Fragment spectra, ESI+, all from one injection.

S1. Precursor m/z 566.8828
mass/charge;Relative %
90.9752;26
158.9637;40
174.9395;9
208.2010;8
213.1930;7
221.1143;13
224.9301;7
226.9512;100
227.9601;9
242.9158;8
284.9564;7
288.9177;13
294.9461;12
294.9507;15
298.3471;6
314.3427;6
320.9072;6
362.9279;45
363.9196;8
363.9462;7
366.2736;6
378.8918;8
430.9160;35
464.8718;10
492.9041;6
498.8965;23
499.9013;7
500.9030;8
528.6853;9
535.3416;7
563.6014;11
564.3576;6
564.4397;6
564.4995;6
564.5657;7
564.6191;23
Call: Likely inorganic or metal-containing ion. This scan alone may not settle the call. RT = 9.9 min

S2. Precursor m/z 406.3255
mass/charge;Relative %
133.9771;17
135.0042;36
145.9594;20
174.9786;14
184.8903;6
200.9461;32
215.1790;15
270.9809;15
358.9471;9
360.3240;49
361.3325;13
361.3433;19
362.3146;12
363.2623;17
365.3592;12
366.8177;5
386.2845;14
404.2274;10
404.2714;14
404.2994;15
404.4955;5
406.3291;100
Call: Best ion formula, uncertain: C23H45NNaO3+. This ion alone may not settle the call. RT = 9.6 min

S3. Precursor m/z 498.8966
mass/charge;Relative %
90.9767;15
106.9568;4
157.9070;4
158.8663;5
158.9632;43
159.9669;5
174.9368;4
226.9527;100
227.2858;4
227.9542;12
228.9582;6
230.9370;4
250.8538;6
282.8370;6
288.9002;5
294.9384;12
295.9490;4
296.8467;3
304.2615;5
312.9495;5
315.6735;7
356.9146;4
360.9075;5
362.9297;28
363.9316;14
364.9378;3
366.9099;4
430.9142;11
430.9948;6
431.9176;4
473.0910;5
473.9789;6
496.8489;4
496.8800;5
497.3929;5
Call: Likely inorganic or metal-containing ion. RT = 9.9 min

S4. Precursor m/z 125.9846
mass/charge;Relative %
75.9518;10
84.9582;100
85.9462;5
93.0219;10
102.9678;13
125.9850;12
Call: Probably not a sample metabolite as such: calcium adduct ion, CaC3H4NO2+. This scan alone may not settle the call. RT = 10.0 min

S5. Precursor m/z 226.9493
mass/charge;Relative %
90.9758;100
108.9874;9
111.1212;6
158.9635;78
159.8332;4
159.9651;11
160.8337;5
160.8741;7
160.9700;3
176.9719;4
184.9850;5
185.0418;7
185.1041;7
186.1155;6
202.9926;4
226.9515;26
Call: Probably not a sample metabolite as such: salt cluster ion, C3HO4F3Na3+. This scan alone may not settle the call. RT = 9.7 min

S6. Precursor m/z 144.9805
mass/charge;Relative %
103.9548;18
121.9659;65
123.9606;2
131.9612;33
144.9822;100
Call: Likely inorganic or metal-containing ion. RT = 9.4 min

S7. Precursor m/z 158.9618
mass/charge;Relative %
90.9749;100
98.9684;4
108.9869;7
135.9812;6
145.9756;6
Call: Likely inorganic or metal-containing ion. RT = 9.6 min

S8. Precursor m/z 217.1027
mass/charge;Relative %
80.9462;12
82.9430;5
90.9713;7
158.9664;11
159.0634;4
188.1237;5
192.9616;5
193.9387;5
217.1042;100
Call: Likely inorganic or metal-containing ion. This scan alone may not settle the call. RT = 9.5 min

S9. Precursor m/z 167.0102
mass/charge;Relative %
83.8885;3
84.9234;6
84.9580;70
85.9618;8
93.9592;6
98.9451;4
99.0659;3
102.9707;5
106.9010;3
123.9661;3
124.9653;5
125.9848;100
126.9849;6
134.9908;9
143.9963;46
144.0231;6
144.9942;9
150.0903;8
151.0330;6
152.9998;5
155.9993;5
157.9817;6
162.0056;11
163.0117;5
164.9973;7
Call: Probably not a sample metabolite as such: calcium adduct ion, CaC5H7N2O2+. This scan alone may not settle the call. RT = 10.0 min

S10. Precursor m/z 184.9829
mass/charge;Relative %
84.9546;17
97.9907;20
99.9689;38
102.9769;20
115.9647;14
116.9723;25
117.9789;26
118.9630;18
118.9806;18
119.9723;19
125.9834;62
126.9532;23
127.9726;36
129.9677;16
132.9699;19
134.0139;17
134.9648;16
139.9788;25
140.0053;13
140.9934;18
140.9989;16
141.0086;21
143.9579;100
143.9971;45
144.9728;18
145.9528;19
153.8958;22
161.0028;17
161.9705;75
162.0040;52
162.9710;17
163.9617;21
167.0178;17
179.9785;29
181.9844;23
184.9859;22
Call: Likely inorganic or metal-containing ion. This scan alone may not settle the call. RT = 10.0 min

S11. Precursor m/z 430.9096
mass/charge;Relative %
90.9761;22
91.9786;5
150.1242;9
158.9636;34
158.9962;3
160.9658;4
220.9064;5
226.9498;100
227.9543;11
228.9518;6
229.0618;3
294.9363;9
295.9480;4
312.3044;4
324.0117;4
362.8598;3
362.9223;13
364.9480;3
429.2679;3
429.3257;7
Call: Likely inorganic or metal-containing ion. RT = 9.9 min

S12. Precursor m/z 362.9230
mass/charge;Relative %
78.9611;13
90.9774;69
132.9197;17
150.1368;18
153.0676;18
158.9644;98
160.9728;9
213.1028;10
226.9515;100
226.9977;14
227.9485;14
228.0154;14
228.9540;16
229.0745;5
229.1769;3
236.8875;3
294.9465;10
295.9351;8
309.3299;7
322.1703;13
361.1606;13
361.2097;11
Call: Likely inorganic or metal-containing ion. RT = 9.5 min

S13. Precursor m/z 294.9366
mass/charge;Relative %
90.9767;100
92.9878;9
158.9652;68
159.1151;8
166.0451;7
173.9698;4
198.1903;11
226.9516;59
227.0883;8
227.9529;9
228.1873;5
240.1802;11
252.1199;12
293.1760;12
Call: Likely inorganic or metal-containing ion. RT = 9.7 min

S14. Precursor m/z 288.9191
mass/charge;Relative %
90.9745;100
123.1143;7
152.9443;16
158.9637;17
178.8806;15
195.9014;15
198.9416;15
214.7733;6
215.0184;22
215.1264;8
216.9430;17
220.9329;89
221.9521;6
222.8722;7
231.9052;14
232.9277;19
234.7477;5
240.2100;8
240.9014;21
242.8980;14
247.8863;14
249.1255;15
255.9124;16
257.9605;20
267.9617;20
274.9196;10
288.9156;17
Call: Likely inorganic or metal-containing ion. This scan alone may not settle the call. RT = 10.0 min

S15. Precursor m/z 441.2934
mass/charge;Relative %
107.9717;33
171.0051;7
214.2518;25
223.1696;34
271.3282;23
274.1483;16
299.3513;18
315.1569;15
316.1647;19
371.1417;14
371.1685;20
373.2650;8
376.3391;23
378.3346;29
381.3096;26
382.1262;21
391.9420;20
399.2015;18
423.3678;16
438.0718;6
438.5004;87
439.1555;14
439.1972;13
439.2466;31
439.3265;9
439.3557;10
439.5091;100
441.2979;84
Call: Best ion formula, uncertain: C26H42NaO4+. This ion alone may not settle the call. Some main peaks are unassigned, so the spectrum may be mixed. RT = 9.2 min

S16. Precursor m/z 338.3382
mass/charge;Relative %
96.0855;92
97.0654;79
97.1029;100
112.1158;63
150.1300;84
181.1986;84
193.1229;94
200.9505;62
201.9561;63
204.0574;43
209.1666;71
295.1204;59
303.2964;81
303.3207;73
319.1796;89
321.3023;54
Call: Best ion formula, uncertain: C22H44NO+. This scan alone may not settle the call. RT = 9.4 min

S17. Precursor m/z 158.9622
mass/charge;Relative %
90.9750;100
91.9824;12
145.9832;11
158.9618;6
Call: Probably not a sample metabolite as such: salt cluster ion, C2H2O4Na3+. This scan alone may not settle the call. RT = 9.1 min

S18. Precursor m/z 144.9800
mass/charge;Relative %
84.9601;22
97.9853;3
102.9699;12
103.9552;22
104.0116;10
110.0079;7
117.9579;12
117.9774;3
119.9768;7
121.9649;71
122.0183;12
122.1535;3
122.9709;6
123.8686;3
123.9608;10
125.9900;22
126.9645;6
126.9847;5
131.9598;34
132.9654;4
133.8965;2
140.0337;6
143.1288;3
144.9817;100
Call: Likely inorganic or metal-containing ion. This scan alone may not settle the call. RT = 10.0 min

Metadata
Organism or sample type: Homo sapiens
Acquired on: maXis
Time: 4 months after first collection (Time2)
Extract: ethanol-water (1:1)
Material: hand skin swab
Method: maXis Impact, ESI positive
Project: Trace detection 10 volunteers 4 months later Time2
